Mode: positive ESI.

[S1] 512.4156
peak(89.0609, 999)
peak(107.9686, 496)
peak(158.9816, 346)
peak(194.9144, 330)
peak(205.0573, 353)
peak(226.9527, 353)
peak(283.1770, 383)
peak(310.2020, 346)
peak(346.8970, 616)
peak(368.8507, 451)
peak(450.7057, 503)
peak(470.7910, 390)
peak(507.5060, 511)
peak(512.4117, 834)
Best ion formula, uncertain: C26H58NO8+. This scan alone may not settle the call. Much of the strong signal is not assigned to this ion. It comes off at 6.9 min.

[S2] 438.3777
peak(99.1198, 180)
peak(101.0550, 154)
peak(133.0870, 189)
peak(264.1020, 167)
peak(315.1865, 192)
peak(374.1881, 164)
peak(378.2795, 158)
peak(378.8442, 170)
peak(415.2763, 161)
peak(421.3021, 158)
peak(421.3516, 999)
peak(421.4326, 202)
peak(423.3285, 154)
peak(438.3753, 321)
Ion formula C23H52NO6+; adduct and structure open. This scan alone may not settle the call. Much of the strong signal is not assigned to this ion. It comes off at 7.3 min.

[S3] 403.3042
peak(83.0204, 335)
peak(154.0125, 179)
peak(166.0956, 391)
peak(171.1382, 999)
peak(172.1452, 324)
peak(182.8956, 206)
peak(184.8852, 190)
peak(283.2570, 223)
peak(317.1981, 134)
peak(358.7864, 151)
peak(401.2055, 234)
Ion formula C22H43O6+; adduct and structure open. This scan alone may not settle the call. Much of the strong signal is not assigned to this ion. It comes off at 7.7 min.

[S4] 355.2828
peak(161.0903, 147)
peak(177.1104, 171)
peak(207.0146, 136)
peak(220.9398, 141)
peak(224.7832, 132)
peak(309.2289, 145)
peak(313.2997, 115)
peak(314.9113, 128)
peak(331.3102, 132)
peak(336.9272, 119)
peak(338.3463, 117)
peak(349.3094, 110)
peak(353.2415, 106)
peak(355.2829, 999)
Best ion formula, uncertain: C21H39O4+. This scan alone may not settle the call. Much of the strong signal is not assigned to this ion. It comes off at 7.3 min.

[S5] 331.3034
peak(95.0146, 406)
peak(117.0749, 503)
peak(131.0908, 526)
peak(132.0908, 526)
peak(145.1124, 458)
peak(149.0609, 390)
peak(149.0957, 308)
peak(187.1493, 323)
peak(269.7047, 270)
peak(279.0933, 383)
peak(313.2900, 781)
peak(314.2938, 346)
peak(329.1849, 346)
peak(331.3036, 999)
Best ion formula, uncertain: C19H40NO3+. What was isolated is the M+1 isotope of that ion. It comes off at 7.8 min.

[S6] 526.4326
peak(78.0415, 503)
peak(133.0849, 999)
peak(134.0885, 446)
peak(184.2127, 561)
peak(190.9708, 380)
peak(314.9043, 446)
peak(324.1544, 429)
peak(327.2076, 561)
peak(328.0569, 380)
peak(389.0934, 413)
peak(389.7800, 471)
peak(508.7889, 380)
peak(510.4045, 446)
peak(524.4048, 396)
Best ion formula, uncertain: C27H60NO8+. This scan alone may not settle the call. Much of the strong signal is not assigned to this ion. It comes off at 7.2 min.

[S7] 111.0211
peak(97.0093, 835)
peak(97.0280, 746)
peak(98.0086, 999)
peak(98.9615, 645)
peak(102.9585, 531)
Best ion formula, uncertain: C2H8O3P+. Much of the strong signal is not assigned to this ion. It comes off at 7.1 min.

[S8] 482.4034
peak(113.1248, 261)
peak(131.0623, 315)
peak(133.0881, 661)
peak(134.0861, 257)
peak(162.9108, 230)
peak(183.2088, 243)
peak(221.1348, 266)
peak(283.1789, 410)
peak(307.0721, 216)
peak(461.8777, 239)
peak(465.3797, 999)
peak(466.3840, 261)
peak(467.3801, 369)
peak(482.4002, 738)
Ion formula C25H56NO7+; adduct and structure open. This scan alone may not settle the call. Much of the strong signal is not assigned to this ion. It comes off at 7.2 min.

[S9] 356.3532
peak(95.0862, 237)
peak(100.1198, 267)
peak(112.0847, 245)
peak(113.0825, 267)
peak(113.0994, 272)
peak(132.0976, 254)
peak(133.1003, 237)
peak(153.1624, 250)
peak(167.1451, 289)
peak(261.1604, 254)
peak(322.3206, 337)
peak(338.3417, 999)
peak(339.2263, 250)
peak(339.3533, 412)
Best ion formula, uncertain: C22H46NO2+. Much of the strong signal is not assigned to this ion. It comes off at 7.3 min.

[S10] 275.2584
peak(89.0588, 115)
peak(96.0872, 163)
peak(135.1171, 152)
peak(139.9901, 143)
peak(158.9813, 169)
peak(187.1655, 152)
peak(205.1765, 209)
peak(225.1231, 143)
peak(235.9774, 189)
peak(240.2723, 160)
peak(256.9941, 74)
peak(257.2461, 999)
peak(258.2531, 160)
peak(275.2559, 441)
Likely formula C16H34O3 ([M+H]+, ion C16H35O3+). This scan alone may not settle the call. Estimated probability 0.80. It comes off at 7.9 min.
Assigned peaks: 135.1171 C10H15+; 257.2461 C16H33O2+ loss of H2O; 275.2559 C16H35O3+ (precursor)

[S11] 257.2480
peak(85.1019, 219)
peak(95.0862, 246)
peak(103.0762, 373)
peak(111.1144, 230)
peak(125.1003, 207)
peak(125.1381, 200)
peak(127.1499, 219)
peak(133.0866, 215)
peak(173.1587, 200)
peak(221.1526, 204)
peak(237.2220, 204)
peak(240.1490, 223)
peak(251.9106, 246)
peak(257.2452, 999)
Best ion formula, uncertain: C16H33O2+. Much of the strong signal is not assigned to this ion. It comes off at 7.9 min.

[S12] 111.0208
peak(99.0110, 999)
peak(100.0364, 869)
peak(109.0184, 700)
Best ion formula, uncertain: C2H8O3P+. Much of the strong signal is not assigned to this ion. It comes off at 7.7 min.

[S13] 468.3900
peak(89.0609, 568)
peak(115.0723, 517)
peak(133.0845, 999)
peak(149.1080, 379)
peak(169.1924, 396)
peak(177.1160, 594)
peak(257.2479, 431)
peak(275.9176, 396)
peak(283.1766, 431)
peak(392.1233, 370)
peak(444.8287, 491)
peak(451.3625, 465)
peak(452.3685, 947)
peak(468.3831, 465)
Best ion formula, uncertain: C24H54NO7+. It comes off at 6.9 min.

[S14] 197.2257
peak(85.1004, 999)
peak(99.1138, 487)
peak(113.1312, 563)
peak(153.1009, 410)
Ion formula C14H29+; adduct and structure open. This scan alone may not settle the call. Estimated probability 0.97. It comes off at 7.5 min.
Assigned peaks: 85.1004 C6H13+; 113.1312 C8H17+ loss of C6H12

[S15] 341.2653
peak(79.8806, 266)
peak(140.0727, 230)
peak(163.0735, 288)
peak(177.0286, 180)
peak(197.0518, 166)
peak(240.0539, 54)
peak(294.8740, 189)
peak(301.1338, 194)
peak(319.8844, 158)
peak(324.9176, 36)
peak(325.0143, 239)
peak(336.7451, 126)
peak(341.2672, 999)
Best ion formula, uncertain: C18H38NaO4+. Another ion of the same compound would help confirm this. Much of the strong signal is not assigned to this ion. It comes off at 6.9 min.

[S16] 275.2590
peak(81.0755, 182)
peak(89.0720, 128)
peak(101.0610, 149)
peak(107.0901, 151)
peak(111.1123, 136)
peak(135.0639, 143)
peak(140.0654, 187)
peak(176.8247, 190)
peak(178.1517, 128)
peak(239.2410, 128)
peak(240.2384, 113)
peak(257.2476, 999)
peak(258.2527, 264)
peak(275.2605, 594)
Best ion formula, uncertain: C16H35O3+. This scan alone may not settle the call. It comes off at 7.9 min.

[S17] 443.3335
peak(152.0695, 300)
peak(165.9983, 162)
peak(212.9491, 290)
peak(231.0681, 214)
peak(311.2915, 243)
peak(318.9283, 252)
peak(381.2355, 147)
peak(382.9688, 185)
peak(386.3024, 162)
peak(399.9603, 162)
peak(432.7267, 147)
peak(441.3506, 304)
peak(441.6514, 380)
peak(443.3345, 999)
Best ion formula, uncertain: C23H48NaO6+. Another ion of the same compound would help confirm this. Much of the strong signal is not assigned to this ion. It comes off at 7.3 min.

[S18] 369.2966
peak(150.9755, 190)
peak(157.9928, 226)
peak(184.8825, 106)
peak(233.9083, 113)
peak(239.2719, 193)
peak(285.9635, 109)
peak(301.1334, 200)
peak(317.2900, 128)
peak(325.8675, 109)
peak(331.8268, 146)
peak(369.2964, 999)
Best ion formula, uncertain: C20H42NaO4+. Another ion of the same compound would help confirm this. It comes off at 7.6 min.

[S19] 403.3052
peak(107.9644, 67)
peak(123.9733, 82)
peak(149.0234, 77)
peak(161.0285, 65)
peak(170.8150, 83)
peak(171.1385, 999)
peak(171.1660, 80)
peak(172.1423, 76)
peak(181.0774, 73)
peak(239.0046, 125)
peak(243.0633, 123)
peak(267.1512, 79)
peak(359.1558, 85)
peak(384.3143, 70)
Tentatively Triethylene glycol bis(2-ethylhexanoate), CCCCC(CC)C(=O)OCCOCCOCCOC(=O)C(CC)CCCC or a related isomer (C22H42O6, [M+H]+). Estimated probability 0.51. It comes off at 7.7 min.
Assigned peaks: 171.1385 C10H19O2+
Possible structures for C22H42O6 [M+H]+ (probability): Triethylene glycol bis(2-ethylhexanoate), CCCCC(CC)C(=O)OCCOCCOCCOC(=O)C(CC)CCCC 0.25; something else 0.75

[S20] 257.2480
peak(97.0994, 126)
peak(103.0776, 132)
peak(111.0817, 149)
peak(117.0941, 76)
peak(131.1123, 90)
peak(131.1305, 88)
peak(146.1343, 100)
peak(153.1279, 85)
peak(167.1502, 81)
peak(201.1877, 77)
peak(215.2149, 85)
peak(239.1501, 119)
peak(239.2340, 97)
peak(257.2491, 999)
Best ion formula, uncertain: C16H33O2+. It comes off at 7.9 min.

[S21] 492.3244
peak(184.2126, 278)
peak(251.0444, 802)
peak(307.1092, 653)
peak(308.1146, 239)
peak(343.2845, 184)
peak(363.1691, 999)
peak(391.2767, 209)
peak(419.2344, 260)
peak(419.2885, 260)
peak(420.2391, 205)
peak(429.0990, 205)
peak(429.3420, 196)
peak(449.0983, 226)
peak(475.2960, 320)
Best ion formula, uncertain: C28H47NO4P+. This spectrum alone may not be enough to confirm it. Estimated probability 0.57. It comes off at 7.9 min.
Assigned peaks: 251.0444 C12H12O4P+; 307.1092 C16H20O4P+; 363.1691 C20H28O4P+; 419.2344 C24H36O4P+ loss of C4H11N; 475.2960 C28H44O4P+ loss of NH3
Possible structures for C28H43O4P [M+NH4]+ (probability): bis(2,4-ditert-butylphenyl) hydrogen phosphate, CC(C)(C)c1ccc(OP(=O)(O)Oc2ccc(C(C)(C)C)cc2C(C)(C)C)c(C(C)(C)C)c1 0.19; bis(2,6-ditert-butylphenyl) hydrogen phosphate, CC(C)(C)c1cccc(C(C)(C)C)c1OP(=O)(O)Oc1c(C(C)(C)C)cccc1C(C)(C)C 0.05; something else 0.76

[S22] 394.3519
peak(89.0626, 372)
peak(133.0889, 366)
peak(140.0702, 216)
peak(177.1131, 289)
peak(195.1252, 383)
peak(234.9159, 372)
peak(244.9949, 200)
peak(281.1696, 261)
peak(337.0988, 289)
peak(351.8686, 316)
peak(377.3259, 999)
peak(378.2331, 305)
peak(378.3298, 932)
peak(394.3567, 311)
Ion formula C21H48NO5+; adduct and structure open. This scan alone may not settle the call. Much of the strong signal is not assigned to this ion. It comes off at 7.3 min.

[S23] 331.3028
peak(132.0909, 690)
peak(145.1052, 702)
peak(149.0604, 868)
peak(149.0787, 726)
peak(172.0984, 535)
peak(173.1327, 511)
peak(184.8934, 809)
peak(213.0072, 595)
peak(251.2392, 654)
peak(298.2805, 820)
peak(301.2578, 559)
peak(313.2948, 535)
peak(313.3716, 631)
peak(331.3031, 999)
Best ion formula, uncertain: C19H40NO3+. What was isolated is the M+1 isotope of that ion. It comes off at 7.8 min.

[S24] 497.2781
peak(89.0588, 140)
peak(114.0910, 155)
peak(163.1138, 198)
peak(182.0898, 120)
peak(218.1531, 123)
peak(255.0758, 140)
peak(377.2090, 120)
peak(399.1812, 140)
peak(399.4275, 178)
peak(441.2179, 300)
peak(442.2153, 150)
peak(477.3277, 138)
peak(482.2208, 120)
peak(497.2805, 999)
Losses from the precursor: C4H8 to 441.2179. It comes off at 7.9 min.

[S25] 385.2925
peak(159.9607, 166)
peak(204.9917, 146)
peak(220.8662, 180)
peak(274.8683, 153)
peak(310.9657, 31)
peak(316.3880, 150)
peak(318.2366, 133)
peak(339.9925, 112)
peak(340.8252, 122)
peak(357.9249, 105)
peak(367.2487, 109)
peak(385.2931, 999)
Ion formula C20H42NaO5+; adduct and structure open. Another ion of the same compound would help confirm this. It comes off at 6.9 min.

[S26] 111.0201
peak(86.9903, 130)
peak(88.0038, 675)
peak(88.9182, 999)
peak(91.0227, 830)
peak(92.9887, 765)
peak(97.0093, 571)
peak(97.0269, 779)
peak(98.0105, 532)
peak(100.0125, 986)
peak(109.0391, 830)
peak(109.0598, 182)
Best ion formula, uncertain: C2H8O3P+. This scan alone may not settle the call. Much of the strong signal is not assigned to this ion. It comes off at 7.4 min.

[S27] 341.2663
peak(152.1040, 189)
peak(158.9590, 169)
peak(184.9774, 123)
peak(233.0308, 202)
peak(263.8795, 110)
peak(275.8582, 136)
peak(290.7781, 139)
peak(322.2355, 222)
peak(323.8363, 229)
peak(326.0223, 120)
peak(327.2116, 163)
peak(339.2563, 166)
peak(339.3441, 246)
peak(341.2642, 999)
Best ion formula, uncertain: C18H38NaO4+. Another ion of the same compound would help confirm this. Much of the strong signal is not assigned to this ion. It comes off at 6.9 min.

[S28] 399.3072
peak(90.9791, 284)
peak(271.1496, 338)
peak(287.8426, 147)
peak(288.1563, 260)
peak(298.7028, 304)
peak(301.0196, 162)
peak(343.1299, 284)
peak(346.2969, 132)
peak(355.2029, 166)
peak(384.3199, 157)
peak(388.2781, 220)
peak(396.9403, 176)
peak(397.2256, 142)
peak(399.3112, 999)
Ion formula C21H44NaO5+; adduct and structure open. Another ion of the same compound would help confirm this. Much of the strong signal is not assigned to this ion. It comes off at 7.3 min.

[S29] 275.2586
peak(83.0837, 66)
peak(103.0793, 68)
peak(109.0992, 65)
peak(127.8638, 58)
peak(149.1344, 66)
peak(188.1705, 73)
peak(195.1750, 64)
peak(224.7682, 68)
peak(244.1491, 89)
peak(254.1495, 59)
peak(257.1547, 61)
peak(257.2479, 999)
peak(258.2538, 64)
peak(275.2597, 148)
Best ion formula, uncertain: C16H35O3+. Estimated probability 0.57. It comes off at 7.9 min.
Assigned peaks: 195.1750 C13H23O+ loss of C3H12O2; 257.2479 C16H33O2+ loss of H2O; 275.2597 C16H35O3+ (precursor)

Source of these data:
Instrument: maXis
Study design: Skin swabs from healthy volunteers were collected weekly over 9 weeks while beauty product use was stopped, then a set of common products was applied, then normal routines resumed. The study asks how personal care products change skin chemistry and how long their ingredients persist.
Run type: blank
Method: C18 positive ESI, maXis Q-TOF
Project: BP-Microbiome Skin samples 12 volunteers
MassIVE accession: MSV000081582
